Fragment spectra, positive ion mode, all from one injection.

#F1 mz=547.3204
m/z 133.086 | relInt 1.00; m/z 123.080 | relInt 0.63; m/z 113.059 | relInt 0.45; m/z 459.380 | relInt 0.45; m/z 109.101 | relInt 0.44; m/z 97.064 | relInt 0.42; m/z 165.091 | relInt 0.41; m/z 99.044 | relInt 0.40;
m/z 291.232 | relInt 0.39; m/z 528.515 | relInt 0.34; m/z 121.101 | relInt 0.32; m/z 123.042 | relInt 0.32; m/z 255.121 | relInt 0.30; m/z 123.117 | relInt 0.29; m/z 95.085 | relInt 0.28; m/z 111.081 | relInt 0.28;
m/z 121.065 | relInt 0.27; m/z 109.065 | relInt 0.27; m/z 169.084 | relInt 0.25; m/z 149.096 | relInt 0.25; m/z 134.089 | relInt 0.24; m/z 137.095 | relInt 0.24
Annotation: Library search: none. No confident formula. Small ions: 149.096 C10H13O+, 133.086 C6H13O3+, 123.117 C9H15+, 123.080 C8H11O+, 121.101 C9H13+, 121.065 C8H9O+, 111.081 C7H11O+, 109.101 C8H13+, 109.065 C7H9O+, 99.044 C5H7O2+, 97.064 C6H9O+, 95.085 C7H11+. tR 7.2 min.

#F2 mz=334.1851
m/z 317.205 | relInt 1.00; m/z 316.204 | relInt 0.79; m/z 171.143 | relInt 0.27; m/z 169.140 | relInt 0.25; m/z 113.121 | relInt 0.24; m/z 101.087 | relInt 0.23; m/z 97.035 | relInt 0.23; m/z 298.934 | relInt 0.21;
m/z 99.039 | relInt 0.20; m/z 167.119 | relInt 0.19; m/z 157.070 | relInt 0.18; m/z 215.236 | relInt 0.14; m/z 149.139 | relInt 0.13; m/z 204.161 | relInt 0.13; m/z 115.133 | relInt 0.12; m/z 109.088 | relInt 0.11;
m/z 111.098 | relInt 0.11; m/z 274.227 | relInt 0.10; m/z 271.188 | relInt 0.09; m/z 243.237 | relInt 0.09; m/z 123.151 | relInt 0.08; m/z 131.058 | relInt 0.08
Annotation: The ion is C15H28NO7+. A better scan would help confirm this. Much of the strong signal is not assigned to this ion. tR 7.0 min.

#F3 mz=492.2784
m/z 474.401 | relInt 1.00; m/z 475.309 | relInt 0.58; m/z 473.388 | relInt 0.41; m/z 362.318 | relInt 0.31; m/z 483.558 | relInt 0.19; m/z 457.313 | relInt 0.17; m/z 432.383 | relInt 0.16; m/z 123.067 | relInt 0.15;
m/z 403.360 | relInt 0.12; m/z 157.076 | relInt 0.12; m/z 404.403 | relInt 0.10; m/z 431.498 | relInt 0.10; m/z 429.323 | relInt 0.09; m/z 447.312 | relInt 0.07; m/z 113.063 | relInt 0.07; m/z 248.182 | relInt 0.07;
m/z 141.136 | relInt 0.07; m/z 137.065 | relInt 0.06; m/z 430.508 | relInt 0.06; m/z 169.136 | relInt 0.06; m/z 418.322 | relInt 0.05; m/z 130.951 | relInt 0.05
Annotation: The ion is C23H42NO10+. A better scan would help confirm this. Much of the strong signal is not assigned to this ion. tR 7.1 min.

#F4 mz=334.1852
m/z 97.064 | relInt 1.00 | label C6H9O+; m/z 101.059 | relInt 0.65 | label C5H9O2+; m/z 115.075 | relInt 0.63 | label C6H11O2+; m/z 169.086 | relInt 0.60 | label C9H13O3+; m/z 99.044 | relInt 0.59 | label C5H7O2+; m/z 113.059 | relInt 0.58 | label C6H9O2+; m/z 215.127 | relInt 0.52 | label C11H19O4+; m/z 131.070 | relInt 0.43 | label C6H11O3+;
m/z 109.064 | relInt 0.41 | label C7H9O+; m/z 241.272 | relInt 0.37; m/z 316.189 | relInt 0.35; m/z 111.044 | relInt 0.29 | label C6H7O2+; m/z 240.265 | relInt 0.23; m/z 125.059 | relInt 0.23 | label C7H9O2+; m/z 127.075 | relInt 0.19 | label C7H11O2+; m/z 202.003 | relInt 0.19;
m/z 187.098 | relInt 0.17 | label C12H13NO+•; m/z 246.276 | relInt 0.17; m/z 164.815 | relInt 0.17; m/z 106.993 | relInt 0.16; m/z 181.985 | relInt 0.16
Annotation: Likely formula C15H24O7 ([M+NH4]+, ion C15H28NO7+). A better scan would help confirm this. tR 7.3 min.

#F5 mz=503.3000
m/z 133.086 | relInt 1.00; m/z 264.268 | relInt 0.84; m/z 113.059 | relInt 0.46 | label C6H9O2+; m/z 123.080 | relInt 0.44 | label C8H11O+; m/z 123.117 | relInt 0.41 | label C9H15+; m/z 109.101 | relInt 0.40 | label C8H13+; m/z 165.091 | relInt 0.39 | label C10H13O2+; m/z 137.096 | relInt 0.31 | label C9H13O+;
m/z 292.234 | relInt 0.31; m/z 280.263 | relInt 0.28; m/z 360.208 | relInt 0.28; m/z 123.042 | relInt 0.28; m/z 135.116 | relInt 0.27 | label C10H15+; m/z 195.099 | relInt 0.26; m/z 97.064 | relInt 0.26 | label C6H9O+; m/z 485.446 | relInt 0.26;
m/z 95.085 | relInt 0.25 | label C7H11+; m/z 179.105 | relInt 0.25; m/z 209.116 | relInt 0.24 | label C12H17O3+; m/z 371.201 | relInt 0.23 | label C26H27O2+; m/z 183.064 | relInt 0.21 | label C9H11O4+; m/z 311.179 | relInt 0.21
Annotation: Ion formula probably C29H43O7+. tR 7.2 min.

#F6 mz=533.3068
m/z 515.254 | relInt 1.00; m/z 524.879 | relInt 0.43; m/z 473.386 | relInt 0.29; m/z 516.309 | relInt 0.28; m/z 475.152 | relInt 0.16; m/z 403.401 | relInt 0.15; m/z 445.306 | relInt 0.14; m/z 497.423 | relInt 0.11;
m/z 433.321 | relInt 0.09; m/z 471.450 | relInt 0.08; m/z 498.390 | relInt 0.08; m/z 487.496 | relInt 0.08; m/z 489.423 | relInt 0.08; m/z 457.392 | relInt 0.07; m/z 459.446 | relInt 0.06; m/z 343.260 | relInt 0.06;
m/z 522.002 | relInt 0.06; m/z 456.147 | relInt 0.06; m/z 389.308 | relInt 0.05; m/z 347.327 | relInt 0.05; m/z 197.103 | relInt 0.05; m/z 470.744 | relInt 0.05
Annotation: Ion formula probably C25H45N2O10+. Another ion of the same compound would help confirm this. Much of the strong signal is not assigned to this ion. tR 7.5 min.

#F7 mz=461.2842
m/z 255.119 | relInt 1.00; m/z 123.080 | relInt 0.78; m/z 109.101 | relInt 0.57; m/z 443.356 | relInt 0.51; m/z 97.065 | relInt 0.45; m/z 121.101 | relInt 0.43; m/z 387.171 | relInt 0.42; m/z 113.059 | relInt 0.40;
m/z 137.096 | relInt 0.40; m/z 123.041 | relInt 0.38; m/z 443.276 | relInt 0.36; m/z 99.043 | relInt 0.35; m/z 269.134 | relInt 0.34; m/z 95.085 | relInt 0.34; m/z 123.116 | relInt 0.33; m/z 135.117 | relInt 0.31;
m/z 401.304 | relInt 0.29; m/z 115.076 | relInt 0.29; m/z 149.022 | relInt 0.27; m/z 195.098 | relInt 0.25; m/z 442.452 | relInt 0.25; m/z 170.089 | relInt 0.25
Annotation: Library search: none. No confident formula. Small ions: 137.096 C9H13O+, 135.117 C10H15+, 123.116 C9H15+, 123.080 C8H11O+, 121.101 C9H13+, 115.076 C6H11O2+, 113.059 C6H9O2+, 109.101 C8H13+, 97.065 C6H9O+, 95.085 C7H11+. tR 7.2 min.

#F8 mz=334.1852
m/z 97.064 | relInt 1.00 | label C6H9O+; m/z 115.075 | relInt 0.66 | label C6H11O2+; m/z 113.059 | relInt 0.65 | label C6H9O2+; m/z 99.044 | relInt 0.61 | label C5H7O2+; m/z 101.059 | relInt 0.59 | label C5H9O2+; m/z 131.070 | relInt 0.56 | label C6H11O3+; m/z 241.271 | relInt 0.48; m/z 169.085 | relInt 0.46 | label C9H13O3+;
m/z 316.188 | relInt 0.42; m/z 215.128 | relInt 0.39; m/z 137.096 | relInt 0.34 | label C9H13O+; m/z 95.085 | relInt 0.33 | label C7H11+; m/z 123.080 | relInt 0.30 | label C8H11O+; m/z 109.064 | relInt 0.28 | label C7H9O+; m/z 127.076 | relInt 0.24 | label C7H11O2+; m/z 157.084 | relInt 0.23;
m/z 176.096 | relInt 0.21; m/z 111.081 | relInt 0.19 | label C7H11O+; m/z 135.094 | relInt 0.18; m/z 327.055 | relInt 0.18; m/z 288.209 | relInt 0.17; m/z 191.998 | relInt 0.17
Annotation: Likely formula C15H24O7 ([M+NH4]+, ion C15H28NO7+). A better scan would help confirm this. tR 7.4 min.

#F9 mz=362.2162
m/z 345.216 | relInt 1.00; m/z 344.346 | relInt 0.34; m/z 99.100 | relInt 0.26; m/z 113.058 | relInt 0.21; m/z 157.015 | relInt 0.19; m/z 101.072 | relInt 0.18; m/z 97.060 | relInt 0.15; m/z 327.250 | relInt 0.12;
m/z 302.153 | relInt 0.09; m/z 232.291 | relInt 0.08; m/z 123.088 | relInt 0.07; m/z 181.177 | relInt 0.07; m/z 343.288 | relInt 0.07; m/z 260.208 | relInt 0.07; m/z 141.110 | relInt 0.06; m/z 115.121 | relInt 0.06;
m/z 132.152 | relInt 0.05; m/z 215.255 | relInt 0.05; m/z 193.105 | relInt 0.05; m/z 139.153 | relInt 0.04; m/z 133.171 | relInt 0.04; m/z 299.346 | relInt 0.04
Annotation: The ion is C17H32NO7+. A better scan would help confirm this. tR 7.0 min.

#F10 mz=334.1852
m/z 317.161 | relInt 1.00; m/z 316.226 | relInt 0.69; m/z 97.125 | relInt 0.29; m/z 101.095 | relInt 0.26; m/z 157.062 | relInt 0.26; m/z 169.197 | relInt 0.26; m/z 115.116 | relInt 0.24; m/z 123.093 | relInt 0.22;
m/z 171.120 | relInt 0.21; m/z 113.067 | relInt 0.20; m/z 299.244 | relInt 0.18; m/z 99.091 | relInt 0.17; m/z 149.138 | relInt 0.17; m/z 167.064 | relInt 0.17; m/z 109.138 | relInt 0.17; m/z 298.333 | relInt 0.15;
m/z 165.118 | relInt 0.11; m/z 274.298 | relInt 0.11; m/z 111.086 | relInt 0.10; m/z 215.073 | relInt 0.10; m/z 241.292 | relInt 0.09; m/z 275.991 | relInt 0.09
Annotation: The ion is C15H28NO7+. A better scan would help confirm this. tR 7.3 min.

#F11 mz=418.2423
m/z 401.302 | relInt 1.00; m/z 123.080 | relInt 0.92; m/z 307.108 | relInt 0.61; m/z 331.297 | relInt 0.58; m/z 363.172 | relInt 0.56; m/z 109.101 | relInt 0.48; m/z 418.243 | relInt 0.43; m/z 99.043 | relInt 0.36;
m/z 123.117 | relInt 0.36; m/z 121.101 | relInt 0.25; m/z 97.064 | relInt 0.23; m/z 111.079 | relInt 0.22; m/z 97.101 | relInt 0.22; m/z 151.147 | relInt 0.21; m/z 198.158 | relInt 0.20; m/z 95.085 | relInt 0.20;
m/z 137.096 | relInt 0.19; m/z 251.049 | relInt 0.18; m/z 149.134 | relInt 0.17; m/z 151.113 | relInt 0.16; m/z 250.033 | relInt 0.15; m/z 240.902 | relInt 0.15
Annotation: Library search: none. No confident formula. Small ions: 151.147 C11H19+, 137.096 C9H13O+, 123.117 C9H15+, 123.080 C8H11O+, 121.101 C9H13+, 109.101 C8H13+, 97.101 C7H13+, 95.085 C7H11+. tR 7.1 min.

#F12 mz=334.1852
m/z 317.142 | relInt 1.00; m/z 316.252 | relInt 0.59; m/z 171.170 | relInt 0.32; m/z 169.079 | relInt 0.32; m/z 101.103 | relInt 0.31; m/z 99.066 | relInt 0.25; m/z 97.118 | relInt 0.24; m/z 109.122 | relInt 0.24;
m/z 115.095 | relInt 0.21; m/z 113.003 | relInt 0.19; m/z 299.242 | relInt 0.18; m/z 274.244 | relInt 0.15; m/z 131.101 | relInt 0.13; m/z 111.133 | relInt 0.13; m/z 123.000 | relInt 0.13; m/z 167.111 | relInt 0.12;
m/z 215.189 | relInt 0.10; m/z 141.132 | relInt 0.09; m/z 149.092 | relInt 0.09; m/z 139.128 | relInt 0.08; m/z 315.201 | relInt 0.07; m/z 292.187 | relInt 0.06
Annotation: The ion is C15H28NO7+. A better scan would help confirm this. tR 7.4 min.

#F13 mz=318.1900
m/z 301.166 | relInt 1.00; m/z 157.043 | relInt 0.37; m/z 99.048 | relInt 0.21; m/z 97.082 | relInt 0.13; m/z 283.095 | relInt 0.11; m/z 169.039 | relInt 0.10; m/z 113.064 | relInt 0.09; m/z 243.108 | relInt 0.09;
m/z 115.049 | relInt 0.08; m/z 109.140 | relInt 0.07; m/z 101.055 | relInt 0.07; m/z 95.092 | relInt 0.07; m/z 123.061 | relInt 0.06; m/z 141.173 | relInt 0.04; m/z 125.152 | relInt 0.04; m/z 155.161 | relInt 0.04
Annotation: The ion is C15H28NO6+. A better scan would help confirm this. tR 7.3 min.

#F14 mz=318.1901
m/z 99.044 | relInt 1.00 | label C5H7O2+; m/z 97.064 | relInt 0.44 | label C6H9O+; m/z 157.086 | relInt 0.44 | label C8H13O3+; m/z 115.075 | relInt 0.36 | label C6H11O2+; m/z 101.059 | relInt 0.16 | label C5H9O2+; m/z 113.060 | relInt 0.10 | label C6H9O2+; m/z 123.080 | relInt 0.09 | label C8H11O+; m/z 111.044 | relInt 0.07 | label C6H7O2+;
m/z 141.091 | relInt 0.06 | label C8H13O2+; m/z 95.085 | relInt 0.06 | label C7H11+; m/z 109.064 | relInt 0.05 | label C7H9O+; m/z 145.050 | relInt 0.05 | label C6H9O4+; m/z 125.060 | relInt 0.05 | label C7H9O2+; m/z 127.075 | relInt 0.05 | label C7H11O2+; m/z 137.096 | relInt 0.05 | label C9H13O+; m/z 111.079 | relInt 0.05 | label C7H11O+;
m/z 109.101 | relInt 0.05 | label C8H13+; m/z 203.092 | relInt 0.04 | label C9H15O5+; m/z 169.086 | relInt 0.04 | label C9H13O3+
Annotation: Likely formula C15H24O6 ([M+NH4]+, ion C15H28NO6+). tR 7.4 min.
Structure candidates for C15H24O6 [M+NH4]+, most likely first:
- CC=COC1C(C2COC(C)(C)O2)OC2OC(C)(C)OC21 (11%)
- something else (89%)

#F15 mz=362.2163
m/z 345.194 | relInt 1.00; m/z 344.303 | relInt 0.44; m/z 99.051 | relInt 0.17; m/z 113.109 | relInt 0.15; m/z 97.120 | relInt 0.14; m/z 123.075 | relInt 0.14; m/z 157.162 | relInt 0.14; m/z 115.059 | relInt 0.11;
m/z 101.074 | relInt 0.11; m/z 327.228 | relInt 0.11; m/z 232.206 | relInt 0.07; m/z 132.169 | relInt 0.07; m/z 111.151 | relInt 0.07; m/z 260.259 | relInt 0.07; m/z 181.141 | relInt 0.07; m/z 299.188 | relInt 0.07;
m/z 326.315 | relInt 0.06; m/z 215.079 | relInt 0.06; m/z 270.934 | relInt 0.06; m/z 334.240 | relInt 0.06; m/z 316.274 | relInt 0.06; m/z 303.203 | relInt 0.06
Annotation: The ion is C17H32NO7+. A better scan would help confirm this. tR 7.3 min.

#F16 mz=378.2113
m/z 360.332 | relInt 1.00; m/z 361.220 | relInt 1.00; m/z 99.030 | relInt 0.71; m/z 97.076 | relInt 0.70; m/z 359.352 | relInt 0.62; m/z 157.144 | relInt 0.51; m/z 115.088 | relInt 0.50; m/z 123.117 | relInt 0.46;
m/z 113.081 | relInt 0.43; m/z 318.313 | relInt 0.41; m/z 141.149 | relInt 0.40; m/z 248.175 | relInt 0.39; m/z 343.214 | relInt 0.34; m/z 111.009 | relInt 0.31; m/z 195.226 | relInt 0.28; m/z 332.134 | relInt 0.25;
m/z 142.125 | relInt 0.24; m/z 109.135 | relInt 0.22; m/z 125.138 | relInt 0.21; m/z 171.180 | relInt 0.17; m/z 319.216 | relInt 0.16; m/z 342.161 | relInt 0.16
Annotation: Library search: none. No confident formula. Small ions: 157.144 C7H17N4+, 123.117 C9H15+, 97.076 C5H9N2+. tR 7.2 min.

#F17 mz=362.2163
m/z 99.044 | relInt 1.00 | label C5H7O2+; m/z 97.064 | relInt 0.66 | label C6H9O+; m/z 113.059 | relInt 0.42 | label C6H9O2+; m/z 101.060 | relInt 0.37 | label C5H9O2+; m/z 115.075 | relInt 0.30 | label C6H11O2+; m/z 123.080 | relInt 0.25 | label C8H11O+; m/z 131.070 | relInt 0.25 | label C6H11O3+; m/z 111.080 | relInt 0.24 | label C7H11O+;
m/z 157.085 | relInt 0.20 | label C8H13O3+; m/z 95.085 | relInt 0.18 | label C7H11+; m/z 141.090 | relInt 0.14 | label C8H13O2+; m/z 109.100 | relInt 0.14; m/z 132.138 | relInt 0.12; m/z 139.076 | relInt 0.11; m/z 93.069 | relInt 0.10 | label C7H9+; m/z 95.048 | relInt 0.10;
m/z 168.856 | relInt 0.10; m/z 323.754 | relInt 0.10; m/z 251.722 | relInt 0.09; m/z 268.211 | relInt 0.08; m/z 237.774 | relInt 0.08; m/z 134.009 | relInt 0.07
Annotation: Likely formula C17H28O7 ([M+NH4]+, ion C17H32NO7+). tR 7.3 min.

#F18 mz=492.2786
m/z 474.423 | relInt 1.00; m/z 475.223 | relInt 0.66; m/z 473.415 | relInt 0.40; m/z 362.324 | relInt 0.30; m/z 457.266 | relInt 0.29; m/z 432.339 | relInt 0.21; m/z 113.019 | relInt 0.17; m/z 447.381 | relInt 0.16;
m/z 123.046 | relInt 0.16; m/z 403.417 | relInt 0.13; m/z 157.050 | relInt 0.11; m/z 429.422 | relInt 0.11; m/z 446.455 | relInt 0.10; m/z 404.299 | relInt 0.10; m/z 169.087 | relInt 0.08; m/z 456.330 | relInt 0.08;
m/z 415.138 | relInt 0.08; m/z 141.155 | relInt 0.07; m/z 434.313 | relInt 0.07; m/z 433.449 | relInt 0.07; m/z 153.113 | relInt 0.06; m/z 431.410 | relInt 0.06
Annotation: The ion is C23H42NO10+. A better scan would help confirm this. tR 7.5 min.

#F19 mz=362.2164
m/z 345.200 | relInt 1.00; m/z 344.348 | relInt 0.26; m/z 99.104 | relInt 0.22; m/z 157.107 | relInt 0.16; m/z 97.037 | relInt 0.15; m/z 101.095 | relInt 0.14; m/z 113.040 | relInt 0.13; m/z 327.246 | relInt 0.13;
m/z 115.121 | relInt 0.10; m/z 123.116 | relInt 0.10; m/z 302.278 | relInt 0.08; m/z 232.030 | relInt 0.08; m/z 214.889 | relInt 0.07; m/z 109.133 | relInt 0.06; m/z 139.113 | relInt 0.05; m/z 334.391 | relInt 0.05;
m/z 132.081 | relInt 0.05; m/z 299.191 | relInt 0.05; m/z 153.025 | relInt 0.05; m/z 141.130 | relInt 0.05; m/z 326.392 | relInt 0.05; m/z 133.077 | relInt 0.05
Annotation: The ion is C17H32NO7+. A better scan would help confirm this. tR 7.4 min.

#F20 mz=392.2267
m/z 99.044 | relInt 1.00 | label C5H7O2+; m/z 97.064 | relInt 0.84 | label C6H9O+; m/z 113.059 | relInt 0.59 | label C6H9O2+; m/z 123.080 | relInt 0.56 | label C8H11O+; m/z 115.075 | relInt 0.44 | label C6H11O2+; m/z 109.101 | relInt 0.39 | label C8H13+; m/z 374.308 | relInt 0.33; m/z 101.059 | relInt 0.29 | label C5H9O2+;
m/z 95.086 | relInt 0.25 | label C7H11+; m/z 333.277 | relInt 0.25; m/z 121.101 | relInt 0.24 | label C9H13+; m/z 123.117 | relInt 0.24 | label C9H15+; m/z 157.087 | relInt 0.23; m/z 169.084 | relInt 0.22; m/z 374.240 | relInt 0.21; m/z 246.292 | relInt 0.21;
m/z 303.232 | relInt 0.20; m/z 182.051 | relInt 0.19; m/z 125.095 | relInt 0.18 | label C8H13O+; m/z 162.943 | relInt 0.18; m/z 228.768 | relInt 0.16
Annotation: Ion formula probably C18H34NO8+. tR 7.3 min.

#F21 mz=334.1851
m/z 97.064 | relInt 1.00 | label C6H9O+; m/z 99.044 | relInt 0.60 | label C5H7O2+; m/z 113.059 | relInt 0.49 | label C6H9O2+; m/z 101.059 | relInt 0.46 | label C5H9O2+; m/z 131.070 | relInt 0.41 | label C6H11O3+; m/z 111.080 | relInt 0.35 | label C7H11O+; m/z 169.086 | relInt 0.34 | label C9H13O3+; m/z 123.080 | relInt 0.29 | label C8H11O+;
m/z 215.127 | relInt 0.27 | label C11H19O4+; m/z 115.076 | relInt 0.26 | label C6H11O2+; m/z 316.190 | relInt 0.25; m/z 157.086 | relInt 0.24 | label C8H13O3+; m/z 109.065 | relInt 0.22 | label C7H9O+; m/z 280.231 | relInt 0.20; m/z 218.882 | relInt 0.18; m/z 95.085 | relInt 0.18 | label C7H11+;
m/z 241.272 | relInt 0.18; m/z 149.056 | relInt 0.15; m/z 241.303 | relInt 0.14; m/z 142.944 | relInt 0.14
Annotation: Likely formula C15H24O7 ([M+NH4]+, ion C15H28NO7+). A better scan would help confirm this. tR 7.0 min.

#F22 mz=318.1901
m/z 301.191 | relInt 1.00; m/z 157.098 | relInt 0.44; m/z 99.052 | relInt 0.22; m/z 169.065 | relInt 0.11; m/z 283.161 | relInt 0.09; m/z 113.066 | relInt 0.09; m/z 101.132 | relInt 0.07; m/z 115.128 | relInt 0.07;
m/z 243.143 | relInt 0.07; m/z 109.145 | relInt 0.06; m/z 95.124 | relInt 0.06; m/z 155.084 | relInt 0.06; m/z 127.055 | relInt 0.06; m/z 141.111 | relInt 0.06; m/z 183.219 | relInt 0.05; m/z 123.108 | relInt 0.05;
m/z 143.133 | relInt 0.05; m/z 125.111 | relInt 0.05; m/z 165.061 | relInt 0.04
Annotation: The ion is C15H28NO6+. A better scan would help confirm this. tR 7.4 min.

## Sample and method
Acquired on: LTQ Velos ETD
Study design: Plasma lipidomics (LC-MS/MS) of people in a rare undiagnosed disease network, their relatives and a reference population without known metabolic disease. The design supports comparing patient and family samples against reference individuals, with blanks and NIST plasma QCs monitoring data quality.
Run type: blank
Method: LC-MS/MS lipidomics positive mode
Title: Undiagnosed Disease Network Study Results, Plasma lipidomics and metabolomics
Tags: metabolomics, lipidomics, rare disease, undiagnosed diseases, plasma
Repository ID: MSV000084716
